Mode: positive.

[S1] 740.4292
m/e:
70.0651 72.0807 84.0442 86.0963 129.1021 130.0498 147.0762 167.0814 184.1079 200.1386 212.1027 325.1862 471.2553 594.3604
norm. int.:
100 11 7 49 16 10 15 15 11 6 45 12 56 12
Low-mass fragments fit 167.0814 C8H11N2O2+, 147.0762 C5H11N2O3+, 130.0498 C5H8NO3+, 129.1021 C6H13N2O+, 86.0963 C5H12N+, 84.0442 C4H6NO+, 72.0807 C4H10N+, 70.0651 C4H8N+. Formula: undetermined. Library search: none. tR 254 s.

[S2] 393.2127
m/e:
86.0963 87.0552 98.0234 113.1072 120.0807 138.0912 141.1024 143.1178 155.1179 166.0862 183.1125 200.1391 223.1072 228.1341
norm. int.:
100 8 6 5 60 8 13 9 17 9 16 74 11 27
Tentatively Asn-Ile-Phe, CCC(C)C(NC(=O)C(N)CC(N)=O)C(=O)NC(Cc1ccccc1)C(=O)O or a related isomer (C19H28N4O5, [M+H]+). Likely class: Polypeptides. tR 254 s.
Annotated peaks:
  228.1341 = C10H18N3O3+
  223.1072 = C11H15N2O3+
  200.1391 = C9H18N3O2+
  183.1125 = C9H15N2O2+
  166.0862 = C9H12NO2+
  155.1179 = C8H15N2O+
  143.1178 = C7H15N2O+
  141.1024 = C7H13N2O+
  138.0912 = C8H12NO+
  120.0807 = C8H10N+
  113.1072 = C6H13N2+
  98.0234 = C4H4NO2+
  87.0552 = C3H7N2O+
  86.0963 = C5H12N+
Ranked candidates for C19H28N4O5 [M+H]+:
  Asn-Ile-Phe, CCC(C)C(NC(=O)C(N)CC(N)=O)C(=O)NC(Cc1ccccc1)C(=O)O (0.10)
  Asn-Leu-Phe, CC(C)CC(NC(=O)C(N)CC(N)=O)C(=O)NC(Cc1ccccc1)C(=O)O (0.08)
  something else (0.82)

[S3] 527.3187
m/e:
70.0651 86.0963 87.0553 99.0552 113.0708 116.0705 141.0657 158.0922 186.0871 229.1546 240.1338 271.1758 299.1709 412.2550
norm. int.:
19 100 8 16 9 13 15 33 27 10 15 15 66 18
Likely formula C24H42N6O7 ([M+H]+, ion C24H43N6O7+). Likely class: Polypeptides. tR 254 s.
Annotated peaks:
  412.2550 = C19H34N5O5+
  299.1709 = C13H23N4O4+
  271.1758 = C12H23N4O3+
  240.1338 = C11H18N3O3+
  229.1546 = C11H21N2O3+
  186.0871 = C7H12N3O3+
  158.0922 = C6H12N3O2+
  141.0657 = C6H9N2O2+
  116.0705 = C5H10NO2+
  113.0708 = C5H9N2O+
  99.0552 = C4H7N2O+
  87.0553 = C3H7N2O+
  86.0963 = C5H12N+
  70.0651 = C4H8N+

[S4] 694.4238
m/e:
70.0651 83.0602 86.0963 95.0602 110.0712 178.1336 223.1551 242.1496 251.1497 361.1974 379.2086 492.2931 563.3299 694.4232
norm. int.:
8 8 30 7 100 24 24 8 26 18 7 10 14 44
Likely formula C32H55N9O8 ([M+H]+, ion C32H56N9O8+). tR 255 s.
Annotated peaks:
  694.4232 = C32H56N9O8+ (precursor)
  563.3299 = C26H43N8O6+
  492.2931 = C23H38N7O5+
  379.2086 = C17H27N6O4+
  251.1497 = C12H19N4O2+
  242.1496 = C11H20N3O3+
  223.1551 = C11H19N4O+
  178.1336 = C10H16N3+
  110.0712 = C5H8N3+
  95.0602 = C5H7N2+
  86.0963 = C5H12N+
  83.0602 = C4H7N2+
  70.0651 = C4H8N+

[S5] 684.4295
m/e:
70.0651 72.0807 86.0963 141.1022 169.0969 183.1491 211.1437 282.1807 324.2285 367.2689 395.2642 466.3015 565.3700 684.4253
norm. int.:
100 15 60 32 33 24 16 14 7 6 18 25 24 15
Ion formula probably C32H58N7O9+. tR 255 s.
Annotated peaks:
  684.4253 = C32H58N7O9+ (precursor)
  565.3700 = C28H49N6O6+
  324.2285 = C17H30N3O3+
  282.1807 = C14H24N3O3+
  211.1437 = C11H19N2O2+
  183.1491 = C10H19N2O+
  169.0969 = C8H13N2O2+
  141.1022 = C7H13N2O+
  86.0963 = C5H12N+
  72.0807 = C4H10N+
  70.0651 = C4H8N+

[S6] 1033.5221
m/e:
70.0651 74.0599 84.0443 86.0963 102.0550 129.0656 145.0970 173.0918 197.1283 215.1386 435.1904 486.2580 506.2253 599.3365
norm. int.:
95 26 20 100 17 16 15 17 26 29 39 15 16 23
Ion formula probably C47H73N10O16+. This scan alone may not settle the call. tR 257 s.
Annotated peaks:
  215.1386 = C10H19N2O3+
  197.1283 = C10H17N2O2+
  173.0918 = C7H13N2O3+
  145.0970 = C6H13N2O2+
  129.0656 = C5H9N2O2+
  102.0550 = C4H8NO2+
  86.0963 = C5H12N+
  84.0443 = C4H6NO+
  74.0599 = C3H8NO+
  70.0651 = C4H8N+

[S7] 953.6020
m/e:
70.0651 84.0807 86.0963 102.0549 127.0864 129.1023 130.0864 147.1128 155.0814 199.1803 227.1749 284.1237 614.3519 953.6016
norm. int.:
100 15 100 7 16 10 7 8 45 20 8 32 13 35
Likely formula C45H80N10O12 ([M+H]+, ion C45H81N10O12+). tR 259 s.
Annotated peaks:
  953.6016 = C45H81N10O12+ (precursor)
  284.1237 = C12H18N3O5+
  227.1749 = C12H23N2O2+
  199.1803 = C11H23N2O+
  155.0814 = C7H11N2O2+
  147.1128 = C6H15N2O2+
  130.0864 = C6H12NO2+
  129.1023 = C6H13N2O+
  127.0864 = C6H11N2O+
  102.0549 = C4H8NO2+
  86.0963 = C5H12N+
  84.0807 = C5H10N+
  70.0651 = C4H8N+

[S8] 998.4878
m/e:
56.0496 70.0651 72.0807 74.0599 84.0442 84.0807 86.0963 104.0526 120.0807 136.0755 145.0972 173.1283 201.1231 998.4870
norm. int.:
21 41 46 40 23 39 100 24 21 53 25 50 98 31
Likely formula C44H71N9O15S ([M+H]+, ion C44H72N9O15S+). This scan alone may not settle the call. tR 259 s.
Annotated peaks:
  998.4870 = C44H72N9O15S+ (precursor)
  201.1231 = C9H17N2O3+
  173.1283 = C8H17N2O2+
  145.0972 = C6H13N2O2+
  136.0755 = C8H10NO+
  120.0807 = C8H10N+
  104.0526 = C4H10NS+
  86.0963 = C5H12N+
  84.0807 = C5H10N+
  84.0442 = C4H6NO+
  74.0599 = C3H8NO+
  72.0807 = C4H10N+
  70.0651 = C4H8N+
  56.0496 = C3H6N+

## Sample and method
Source: Mus musculus
MS platform: Q Exactive
Run details: genotype: wild type; extract: 70% methanol; material: duodenum
Data set: BAAT knockout mouse metabolome
